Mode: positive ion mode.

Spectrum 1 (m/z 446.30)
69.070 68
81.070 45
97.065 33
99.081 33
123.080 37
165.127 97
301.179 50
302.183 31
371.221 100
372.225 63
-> By mass alone: 165.127 C11H17O+, 123.080 C8H11O+, 99.081 C6H11O+, 97.065 C6H9O+, 81.070 C6H9+. Eluted at 2.1 min.

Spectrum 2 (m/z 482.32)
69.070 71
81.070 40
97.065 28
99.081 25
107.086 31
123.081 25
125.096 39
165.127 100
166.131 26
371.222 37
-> Tentatively Ecdysterone, CC(C)(O)CCC(O)C(C)(O)C1CCC2(O)C3=CC(=O)C4CC(O)C(O)CC4(C)C3CCC12C (C27H44O7, [M+H]+). The selected precursor is its M+1 isotope peak. Eluted at 2.1 min.

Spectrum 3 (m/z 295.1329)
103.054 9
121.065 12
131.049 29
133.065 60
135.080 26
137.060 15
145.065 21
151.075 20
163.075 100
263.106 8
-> By mass alone: 145.065 C10H9O+, 135.080 C9H11O+, 133.065 C9H9O+, 121.065 C8H9O+, 103.054 C8H7+. Eluted at 2.1 min.

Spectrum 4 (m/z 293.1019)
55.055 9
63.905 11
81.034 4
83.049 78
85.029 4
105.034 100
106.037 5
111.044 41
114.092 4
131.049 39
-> By mass alone: 111.044 C6H7O2+, 83.049 C5H7O+. Eluted at 2.8 min.

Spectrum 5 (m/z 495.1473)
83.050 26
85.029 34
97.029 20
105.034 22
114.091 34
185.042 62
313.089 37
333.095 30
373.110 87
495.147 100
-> By mass alone: 114.091 C6H12NO+, 97.029 C5H5O2+, 85.029 C4H5O2+, 83.050 C5H7O+. Eluted at 2.8 min.

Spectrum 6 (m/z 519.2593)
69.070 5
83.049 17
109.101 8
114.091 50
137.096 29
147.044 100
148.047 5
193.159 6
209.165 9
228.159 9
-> By mass alone: 137.096 C9H13O+, 114.091 C6H12NO+, 109.101 C8H13+, 83.049 C5H7O+, 69.070 C5H9+. Eluted at 2.8 min.

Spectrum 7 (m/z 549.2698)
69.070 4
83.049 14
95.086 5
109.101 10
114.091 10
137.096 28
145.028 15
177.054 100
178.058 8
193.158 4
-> By mass alone: 137.096 C9H13O+, 114.091 C6H12NO+, 109.101 C8H13+, 95.086 C7H11+, 83.049 C5H7O+. Eluted at 2.9 min.

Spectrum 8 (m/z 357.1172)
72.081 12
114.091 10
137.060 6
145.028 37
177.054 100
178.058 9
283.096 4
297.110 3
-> By mass alone: 114.091 C6H12NO+, 72.081 C4H10N+. Eluted at 2.9 min.

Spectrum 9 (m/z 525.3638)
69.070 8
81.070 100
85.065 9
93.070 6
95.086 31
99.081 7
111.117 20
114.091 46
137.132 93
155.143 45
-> By mass alone: 137.132 C10H17+, 114.091 C6H12NO+, 111.117 C8H15+, 99.081 C6H11O+, 95.086 C7H11+, 93.070 C7H9+, 85.065 C5H9O+, 81.070 C6H9+, 69.070 C5H9+. Eluted at 3.0 min.

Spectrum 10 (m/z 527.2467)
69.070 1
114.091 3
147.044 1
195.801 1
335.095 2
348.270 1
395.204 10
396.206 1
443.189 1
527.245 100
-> By mass alone: 114.091 C6H12NO+, 69.070 C5H9+. Eluted at 3.0 min.

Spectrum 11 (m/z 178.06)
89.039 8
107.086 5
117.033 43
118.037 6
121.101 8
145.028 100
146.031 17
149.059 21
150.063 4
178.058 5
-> By mass alone: 107.086 C8H11+. Eluted at 3.1 min.

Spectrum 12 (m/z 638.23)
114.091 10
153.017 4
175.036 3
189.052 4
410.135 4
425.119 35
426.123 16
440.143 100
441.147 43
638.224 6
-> Ion formula C32H38NaO12+; adduct and structure open. The selected precursor is its M+1 isotope peak. Eluted at 3.1 min.

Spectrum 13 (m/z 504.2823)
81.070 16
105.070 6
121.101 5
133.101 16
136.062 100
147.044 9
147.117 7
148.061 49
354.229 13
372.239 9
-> By mass alone: 148.061 C6H6N5+, 147.117 C11H15+, 136.062 C5H6N5+, 105.070 C8H9+, 81.070 C6H9+. Possible markers: 136.062 (protonated adenine). Eluted at 3.1 min.

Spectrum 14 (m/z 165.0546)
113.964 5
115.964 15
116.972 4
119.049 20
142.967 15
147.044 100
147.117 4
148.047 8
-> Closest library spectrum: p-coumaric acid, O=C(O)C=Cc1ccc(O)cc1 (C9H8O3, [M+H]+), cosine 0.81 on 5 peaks; too weak to name it. Eluted at 3.2 min.

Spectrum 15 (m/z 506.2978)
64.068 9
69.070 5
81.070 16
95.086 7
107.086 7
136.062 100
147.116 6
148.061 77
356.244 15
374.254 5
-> By mass alone: 148.061 C6H6N5+, 136.062 C5H6N5+, 107.086 C8H11+, 95.086 C7H11+, 81.070 C6H9+. Possible markers: 136.062 (protonated adenine). Eluted at 3.2 min.

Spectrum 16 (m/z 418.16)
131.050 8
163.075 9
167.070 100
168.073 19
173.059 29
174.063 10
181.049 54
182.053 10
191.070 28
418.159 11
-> Ion formula probably C18H26N4NaO4S+. The selected precursor is its M+1 isotope peak. Eluted at 3.2 min.

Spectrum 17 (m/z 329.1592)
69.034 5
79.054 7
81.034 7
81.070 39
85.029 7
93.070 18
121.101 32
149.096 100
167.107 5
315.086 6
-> By mass alone: 149.096 C10H13O+, 93.070 C7H9+, 85.029 C4H5O2+, 81.070 C6H9+, 81.034 C5H5O+, 79.054 C6H7+, 69.034 C4H5O+. Eluted at 3.3 min.

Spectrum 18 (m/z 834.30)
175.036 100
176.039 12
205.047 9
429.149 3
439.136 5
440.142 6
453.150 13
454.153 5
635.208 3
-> Ion formula probably C42H50NaO16+. The selected precursor is its M+1 isotope peak. Eluted at 3.3 min.

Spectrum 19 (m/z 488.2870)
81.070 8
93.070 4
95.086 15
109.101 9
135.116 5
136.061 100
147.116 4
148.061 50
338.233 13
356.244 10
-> By mass alone: 136.061 C5H6N5+, 109.101 C8H13+, 95.086 C7H11+, 81.070 C6H9+. Possible markers: 136.061 (protonated adenine). Eluted at 3.4 min.

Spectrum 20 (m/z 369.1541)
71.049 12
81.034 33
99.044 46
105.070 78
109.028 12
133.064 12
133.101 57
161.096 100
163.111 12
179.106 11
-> By mass alone: 161.096 C11H13O+, 109.028 C6H5O2+, 105.070 C8H9+, 99.044 C5H7O2+, 81.034 C5H5O+, 71.049 C4H7O+. Eluted at 3.5 min.

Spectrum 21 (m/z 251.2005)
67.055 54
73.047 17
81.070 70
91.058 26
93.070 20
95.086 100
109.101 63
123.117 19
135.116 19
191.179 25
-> By mass alone: 123.117 C9H15+, 109.101 C8H13+, 95.086 C7H11+, 93.070 C7H9+, 81.070 C6H9+, 67.055 C5H7+. Eluted at 3.5 min.

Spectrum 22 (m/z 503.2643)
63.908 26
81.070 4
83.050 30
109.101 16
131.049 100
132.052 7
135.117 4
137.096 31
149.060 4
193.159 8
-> By mass alone: 137.096 C9H13O+, 109.101 C8H13+, 83.050 C5H7O+. Eluted at 3.6 min.

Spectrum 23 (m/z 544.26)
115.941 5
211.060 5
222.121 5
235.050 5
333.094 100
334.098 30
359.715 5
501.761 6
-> Ion formula probably C28H40NaO9+. The selected precursor is its M+1 isotope peak. Eluted at 3.6 min.

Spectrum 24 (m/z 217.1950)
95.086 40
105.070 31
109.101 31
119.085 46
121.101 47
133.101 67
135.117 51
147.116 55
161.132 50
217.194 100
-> By mass alone: 119.085 C9H11+, 109.101 C8H13+, 105.070 C8H9+, 95.086 C7H11+. Eluted at 3.7 min.

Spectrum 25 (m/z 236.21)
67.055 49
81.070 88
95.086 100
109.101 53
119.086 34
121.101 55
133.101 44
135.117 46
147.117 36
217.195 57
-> By mass alone: 147.117 C11H15+. Eluted at 3.7 min.

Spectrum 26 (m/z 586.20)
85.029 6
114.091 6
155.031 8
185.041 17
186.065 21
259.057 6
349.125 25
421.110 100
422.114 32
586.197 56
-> By mass alone: 114.091 C6H12NO+, 85.029 C4H5O2+. Eluted at 3.7 min.

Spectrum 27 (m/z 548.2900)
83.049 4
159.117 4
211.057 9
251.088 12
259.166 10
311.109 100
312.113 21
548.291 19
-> C28H44NaO9+; most likely C28H44O9 as [M+Na]+. No structure assigned. The selected precursor is its M+1 isotope peak. Eluted at 3.9 min.

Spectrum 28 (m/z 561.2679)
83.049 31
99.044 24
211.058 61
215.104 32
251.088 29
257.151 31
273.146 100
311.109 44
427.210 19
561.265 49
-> By mass alone: 99.044 C5H7O2+, 83.049 C5H7O+. Eluted at 4.0 min.

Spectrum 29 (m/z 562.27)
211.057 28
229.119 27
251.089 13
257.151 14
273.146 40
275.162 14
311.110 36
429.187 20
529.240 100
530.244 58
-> Unknown. Eluted at 4.1 min.

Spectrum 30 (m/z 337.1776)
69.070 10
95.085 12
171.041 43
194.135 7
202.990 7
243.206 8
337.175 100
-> By mass alone: 95.085 C7H11+, 69.070 C5H9+. Eluted at 4.1 min.

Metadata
Organism: Euphorbiaceae
MS platform: Q-Exactive Plus
Preparation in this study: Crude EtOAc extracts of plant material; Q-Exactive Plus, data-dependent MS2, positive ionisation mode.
Run details: method: Q-Exactive Plus, ddMS2, positive mode; extract: ethyl acetate; setting: New Caledonia; material: plant crude extract
Project: New Caledonian Euphorbiaceae part1
MassIVE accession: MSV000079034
